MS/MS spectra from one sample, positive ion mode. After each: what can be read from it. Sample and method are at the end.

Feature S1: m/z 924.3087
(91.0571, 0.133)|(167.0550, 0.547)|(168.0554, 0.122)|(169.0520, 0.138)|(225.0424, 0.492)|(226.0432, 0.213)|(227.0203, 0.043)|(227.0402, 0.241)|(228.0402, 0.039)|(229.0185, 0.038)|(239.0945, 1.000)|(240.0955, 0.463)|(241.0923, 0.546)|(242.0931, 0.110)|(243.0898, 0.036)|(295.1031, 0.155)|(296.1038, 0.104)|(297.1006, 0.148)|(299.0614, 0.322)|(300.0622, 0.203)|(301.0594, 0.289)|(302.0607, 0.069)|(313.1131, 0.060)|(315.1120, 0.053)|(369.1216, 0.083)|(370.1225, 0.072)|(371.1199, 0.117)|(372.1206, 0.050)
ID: Reads as siloxane background ion. A better scan would help confirm this. (p = 0.93). Retention 35.4 min.

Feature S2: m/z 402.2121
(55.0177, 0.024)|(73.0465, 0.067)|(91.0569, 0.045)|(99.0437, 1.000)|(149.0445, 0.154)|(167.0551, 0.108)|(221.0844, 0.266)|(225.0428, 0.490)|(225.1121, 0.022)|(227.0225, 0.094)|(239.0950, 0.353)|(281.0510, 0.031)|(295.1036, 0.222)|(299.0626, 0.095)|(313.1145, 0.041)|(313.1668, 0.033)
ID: Reads as siloxane background ion. (p = 0.95). Retention 35.4 min.

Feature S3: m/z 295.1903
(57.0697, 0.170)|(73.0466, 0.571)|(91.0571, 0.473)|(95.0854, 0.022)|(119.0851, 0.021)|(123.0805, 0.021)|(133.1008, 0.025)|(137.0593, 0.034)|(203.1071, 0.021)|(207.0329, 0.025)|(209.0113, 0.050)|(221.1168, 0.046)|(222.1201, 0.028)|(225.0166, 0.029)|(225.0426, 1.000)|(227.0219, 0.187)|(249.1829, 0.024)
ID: Reads as siloxane background ion. (p = 0.95). Retention 35.4 min.

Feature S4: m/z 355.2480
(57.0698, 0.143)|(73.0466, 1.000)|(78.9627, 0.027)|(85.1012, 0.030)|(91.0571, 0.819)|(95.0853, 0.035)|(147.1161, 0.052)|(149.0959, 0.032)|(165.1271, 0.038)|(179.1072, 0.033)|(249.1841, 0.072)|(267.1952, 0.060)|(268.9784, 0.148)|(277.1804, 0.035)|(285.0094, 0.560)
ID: Reads as siloxane background ion. (p = 0.95). Retention 35.4 min.

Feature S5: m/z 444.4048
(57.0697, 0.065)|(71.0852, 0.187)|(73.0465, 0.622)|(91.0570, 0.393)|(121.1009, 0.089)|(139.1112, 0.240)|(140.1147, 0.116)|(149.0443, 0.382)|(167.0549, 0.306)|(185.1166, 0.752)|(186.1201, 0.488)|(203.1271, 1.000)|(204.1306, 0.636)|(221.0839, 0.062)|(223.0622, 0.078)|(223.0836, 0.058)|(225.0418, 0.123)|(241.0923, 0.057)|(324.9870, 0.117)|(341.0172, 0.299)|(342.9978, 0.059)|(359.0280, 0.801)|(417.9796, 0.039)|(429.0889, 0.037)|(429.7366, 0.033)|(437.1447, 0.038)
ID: Likely formula C26H50O4 ([M+NH4]+, ion C26H54NO4+). Some main peaks are unassigned, so the spectrum may be mixed. Retention 35.4 min.

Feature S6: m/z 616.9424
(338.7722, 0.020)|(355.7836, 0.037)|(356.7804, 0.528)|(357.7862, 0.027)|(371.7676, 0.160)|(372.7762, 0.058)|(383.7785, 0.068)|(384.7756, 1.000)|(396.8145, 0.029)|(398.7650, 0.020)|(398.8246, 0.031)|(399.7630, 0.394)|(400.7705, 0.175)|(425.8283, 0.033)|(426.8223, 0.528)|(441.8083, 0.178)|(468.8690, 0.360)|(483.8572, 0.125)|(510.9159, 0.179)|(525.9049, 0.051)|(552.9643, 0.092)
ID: Reads as inorganic or metal-containing ion. (p = 0.80). Retention 35.3 min.

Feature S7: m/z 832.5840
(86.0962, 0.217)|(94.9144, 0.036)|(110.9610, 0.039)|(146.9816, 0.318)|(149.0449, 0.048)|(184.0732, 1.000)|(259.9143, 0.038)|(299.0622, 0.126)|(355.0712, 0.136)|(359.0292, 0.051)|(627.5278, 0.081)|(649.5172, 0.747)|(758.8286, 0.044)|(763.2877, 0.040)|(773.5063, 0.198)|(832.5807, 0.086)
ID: Composition C46H84NNaO8P+; not identified further. Class: Glycerophospholipids. A better scan would help confirm this. (p = 0.91). Retention 35.4 min.
Peak formulas, by exact mass: 832.5807 precursor; 773.5063 C43H75NaO8P+ (C3H9N lost); 149.0449 C5H9O5+; 146.9816 C2H5NaO4P+; 86.0962 C5H12N+

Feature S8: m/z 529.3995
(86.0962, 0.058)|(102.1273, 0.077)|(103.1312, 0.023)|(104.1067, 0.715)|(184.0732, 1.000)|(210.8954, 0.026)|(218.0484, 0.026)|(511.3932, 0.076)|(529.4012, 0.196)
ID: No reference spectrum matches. No formula scored well. Fragments with one fitting formula: 104.1067 C5H14NO+, 102.1273 C6H16N+, 86.0962 C5H12N+. Retention 35.4 min.

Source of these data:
Source: Homo sapiens
Instrument: Orbitrap Eclipse
Material: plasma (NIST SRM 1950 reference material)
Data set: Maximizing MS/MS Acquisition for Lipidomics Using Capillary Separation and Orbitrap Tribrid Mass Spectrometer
